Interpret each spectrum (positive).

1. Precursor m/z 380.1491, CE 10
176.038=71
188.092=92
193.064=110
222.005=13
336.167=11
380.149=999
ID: Ion C14H26N3O7S+, likely [M+H]+ of C14H25N3O7S; structure open. A better scan would help confirm this.
Fragment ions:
  m/z 176.038 C6H10NO3S+
  m/z 188.092 C8H14NO4+
  m/z 193.064 C6H13N2O3S+
  m/z 380.149 precursor

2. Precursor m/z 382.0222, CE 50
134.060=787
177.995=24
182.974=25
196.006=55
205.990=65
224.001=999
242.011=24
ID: Candidate ion formulas, none certain: C13H15NNaO7P2+, score 0.26.

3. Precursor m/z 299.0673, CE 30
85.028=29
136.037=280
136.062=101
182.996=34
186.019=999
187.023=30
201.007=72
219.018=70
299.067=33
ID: Ion C10H16N2NaO5S+, likely [M+Na]+ of C10H16N2O5S; structure open. Another ion of the same compound would help confirm this.
Fragment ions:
  m/z 136.037 C5H7NNaO2+
  m/z 136.062 C4H10NO4+
  m/z 186.019 C5H9NNaO3S+
  m/z 299.067 precursor

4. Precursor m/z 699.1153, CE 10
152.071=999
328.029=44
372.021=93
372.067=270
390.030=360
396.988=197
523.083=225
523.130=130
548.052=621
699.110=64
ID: Losses from the precursor: C6H8O6 to 523.083. By mass alone: 152.071 C8H10NO2+.

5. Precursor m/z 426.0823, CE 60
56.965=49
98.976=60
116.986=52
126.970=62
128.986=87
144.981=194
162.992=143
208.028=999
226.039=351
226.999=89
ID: Likely calcium adduct ion: CaC15H23O10Na+.

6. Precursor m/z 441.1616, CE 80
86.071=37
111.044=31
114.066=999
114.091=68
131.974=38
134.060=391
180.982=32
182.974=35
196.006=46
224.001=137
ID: By mass alone: 114.091 C6H12NO+, 114.066 C4H8N3O+.

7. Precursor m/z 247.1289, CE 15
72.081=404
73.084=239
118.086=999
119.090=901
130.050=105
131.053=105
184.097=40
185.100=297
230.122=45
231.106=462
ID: Ion C10H19N2O5+, likely [M+H]+ of C10H18N2O5; structure open. Much of the strong signal is not assigned to this ion.

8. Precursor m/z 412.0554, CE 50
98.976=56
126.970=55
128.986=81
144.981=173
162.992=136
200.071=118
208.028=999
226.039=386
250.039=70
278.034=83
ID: Reads as metal adduct ion.

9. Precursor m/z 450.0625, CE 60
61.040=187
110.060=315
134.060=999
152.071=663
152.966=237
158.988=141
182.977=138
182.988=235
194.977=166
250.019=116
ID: By mass alone: 152.071 C8H10NO2+, 110.060 C6H8NO+.

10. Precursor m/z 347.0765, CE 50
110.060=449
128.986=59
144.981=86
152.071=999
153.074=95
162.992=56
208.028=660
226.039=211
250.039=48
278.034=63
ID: By mass alone: 152.071 C8H10NO2+, 110.060 C6H8NO+.

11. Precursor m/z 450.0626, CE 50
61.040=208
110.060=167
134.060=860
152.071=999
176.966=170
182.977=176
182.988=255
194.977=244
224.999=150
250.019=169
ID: By mass alone: 152.071 C8H10NO2+, 110.060 C6H8NO+.

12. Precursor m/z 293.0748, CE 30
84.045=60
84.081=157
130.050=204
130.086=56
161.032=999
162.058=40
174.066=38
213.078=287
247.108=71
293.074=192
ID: Losses from the precursor: C5H8O4 to 161.032. By mass alone: 130.086 C6H12NO2+, 130.050 C5H8NO3+, 84.081 C5H10N+, 84.045 C4H6NO+.

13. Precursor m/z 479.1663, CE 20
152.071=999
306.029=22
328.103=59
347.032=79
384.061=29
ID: Best ion formula, uncertain: C22H27N2O10+.
Fragment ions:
  m/z 152.071 C8H10NO2+
  m/z 328.103 C14H18NO8+

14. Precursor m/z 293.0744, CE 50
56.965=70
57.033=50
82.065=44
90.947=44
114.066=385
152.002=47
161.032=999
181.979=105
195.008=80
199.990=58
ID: Losses from the precursor: C5H8O4 to 161.032. By mass alone: 114.066 C4H8N3O+.

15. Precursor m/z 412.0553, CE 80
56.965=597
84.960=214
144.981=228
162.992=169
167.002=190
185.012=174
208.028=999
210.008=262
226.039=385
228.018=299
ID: Not annotated.

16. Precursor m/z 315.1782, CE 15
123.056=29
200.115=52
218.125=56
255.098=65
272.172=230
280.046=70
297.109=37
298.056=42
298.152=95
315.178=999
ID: Losses from the precursor: NH3 to 298.152, HNCO to 272.172. By mass alone: 123.056 C6H7N2O+.

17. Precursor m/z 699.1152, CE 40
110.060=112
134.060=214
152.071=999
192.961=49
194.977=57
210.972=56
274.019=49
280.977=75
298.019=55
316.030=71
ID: By mass alone: 152.071 C8H10NO2+, 110.060 C6H8NO+.

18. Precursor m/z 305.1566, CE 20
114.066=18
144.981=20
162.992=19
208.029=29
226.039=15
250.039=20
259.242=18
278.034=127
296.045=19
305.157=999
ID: By mass alone: 114.066 C4H8N3O+.

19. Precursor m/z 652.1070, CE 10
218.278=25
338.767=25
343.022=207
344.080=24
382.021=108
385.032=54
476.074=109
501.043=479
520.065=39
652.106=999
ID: Losses from the precursor: C6H8O6 to 476.074. Candidate ion formulas, none certain: C32H23NNaO13+, score 0.18.

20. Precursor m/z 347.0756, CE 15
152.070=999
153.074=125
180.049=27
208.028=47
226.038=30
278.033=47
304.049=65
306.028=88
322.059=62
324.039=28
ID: By mass alone: 152.070 C8H10NO2+. Candidate ion formulas, none certain: C11H16N4O7P+, score 0.28.

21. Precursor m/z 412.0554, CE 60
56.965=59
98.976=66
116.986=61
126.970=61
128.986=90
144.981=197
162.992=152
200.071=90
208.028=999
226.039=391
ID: Reads as metal adduct ion.

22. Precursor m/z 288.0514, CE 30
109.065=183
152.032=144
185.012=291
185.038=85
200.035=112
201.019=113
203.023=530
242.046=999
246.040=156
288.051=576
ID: Ion C9H15NNaO6S+, likely [M+Na]+ of C9H15NO6S; structure open. A better scan would help confirm this.
Fragment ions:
  m/z 109.065 C7H9O+
  m/z 152.032 C5H7NNaO3+
  m/z 185.012 C4H9O6S+
  m/z 200.035 C6H11NNaO3S+
  m/z 201.019 C6H10NaO4S+
  m/z 242.046 C8H13NNaO4S+
  m/z 246.040 C7H13NNaO5S+
  m/z 288.051 precursor

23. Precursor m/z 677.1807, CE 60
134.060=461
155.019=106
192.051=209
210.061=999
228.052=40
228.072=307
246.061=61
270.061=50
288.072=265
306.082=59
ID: Best ion formula, uncertain: C28H34N2NaO16+. A better scan would help confirm this.
Fragment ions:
  m/z 134.060 C8H8NO+
  m/z 155.019 C3H7O7+
  m/z 192.051 C6H10NO6+
  m/z 210.061 C6H12NO7+
  m/z 228.072 C6H14NO8+
  m/z 246.061 C9H12NO7+
  m/z 270.061 C11H12NO7+
  m/z 288.072 C11H14NO8+
  m/z 306.082 C11H16NO9+
Candidates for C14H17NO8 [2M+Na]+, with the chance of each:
  Acetaminophen glucuronide, CC(=O)Nc1ccc(OC2OC(C(=O)O)C(O)C(O)C2O)cc1 0.07
  CNc1ccccc1C(=O)OC1OC(C(=O)O)C(O)C(O)C1O (in silico) 0.03
  something else 0.90

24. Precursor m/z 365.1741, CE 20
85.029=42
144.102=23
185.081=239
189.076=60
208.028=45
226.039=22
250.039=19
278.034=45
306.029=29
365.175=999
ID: Best ion formula, uncertain: C15H29N2O6S+. A better scan would help confirm this.
Fragment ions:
  m/z 85.029 C4H5O2+
  m/z 144.102 C7H14NO2+
  m/z 185.081 C9H13O4+
  m/z 189.076 C8H13O5+
  m/z 208.028 C6H10NO5S+
  m/z 226.039 C6H12NO6S+
  m/z 250.039 C8H12NO6S+
  m/z 365.175 precursor

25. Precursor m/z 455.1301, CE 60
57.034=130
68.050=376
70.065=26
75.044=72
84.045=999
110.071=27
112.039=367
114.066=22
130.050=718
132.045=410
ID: Best ion formula, uncertain: C19H23N2O11+. A better scan would help confirm this.
Fragment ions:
  m/z 57.034 C3H5O+
  m/z 68.050 C4H6N+
  m/z 75.044 C3H7O2+
  m/z 84.045 C4H6NO+
  m/z 112.039 C5H6NO2+
  m/z 130.050 C5H8NO3+
  m/z 132.045 C8H6NO+

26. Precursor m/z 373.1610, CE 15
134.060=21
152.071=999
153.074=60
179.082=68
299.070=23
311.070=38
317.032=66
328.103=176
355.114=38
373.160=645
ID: Best ion formula, uncertain: C16H25N2O8+.
Fragment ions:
  m/z 152.071 C8H10NO2+
  m/z 179.082 C9H11N2O2+
  m/z 328.103 C14H18NO8+
  m/z 373.160 precursor

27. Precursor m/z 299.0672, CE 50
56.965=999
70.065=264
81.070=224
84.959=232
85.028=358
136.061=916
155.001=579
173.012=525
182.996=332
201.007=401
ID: Ion C10H16N2NaO5S+, likely [M+Na]+ of C10H16N2O5S; structure open. Another ion of the same compound would help confirm this.
Fragment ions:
  m/z 70.065 C4H8N+
  m/z 81.070 C6H9+
  m/z 85.028 C4H5O2+
  m/z 136.061 C4H10NO4+
  m/z 155.001 C3H7O5S+

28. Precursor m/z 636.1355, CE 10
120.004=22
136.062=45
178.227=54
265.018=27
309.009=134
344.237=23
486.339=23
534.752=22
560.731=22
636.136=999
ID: By mass alone: 136.062 C5H6N5+.

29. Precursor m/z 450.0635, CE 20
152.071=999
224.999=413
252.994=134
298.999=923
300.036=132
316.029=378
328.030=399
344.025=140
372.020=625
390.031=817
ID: Candidate ion formulas, none certain: C14H16N3O14+, score 0.88. If right, neutral C14H15N3O14, [M+H]+. Under C14H16N3O14+: main product ions: 390.031 C13H12NO13+, 372.020 C13H10NO12+, 344.025 C12H10NO11+, 328.030 C12H10NO10+, 300.036 C11H10NO9+, 298.999 C6H7N2O12+, 252.994 C5H5N2O10+, 224.999 C4H5N2O9+, 152.071 C8H10NO2+.

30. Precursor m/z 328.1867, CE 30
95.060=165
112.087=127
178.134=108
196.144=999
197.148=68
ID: Best ion formula, uncertain: C15H26N3O5+.
Fragment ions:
  m/z 95.060 C5H7N2+
  m/z 112.087 C5H10N3+
  m/z 178.134 C10H16N3+
  m/z 196.144 C10H18N3O+

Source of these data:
Organism listed for the study: Homo sapiens
Project: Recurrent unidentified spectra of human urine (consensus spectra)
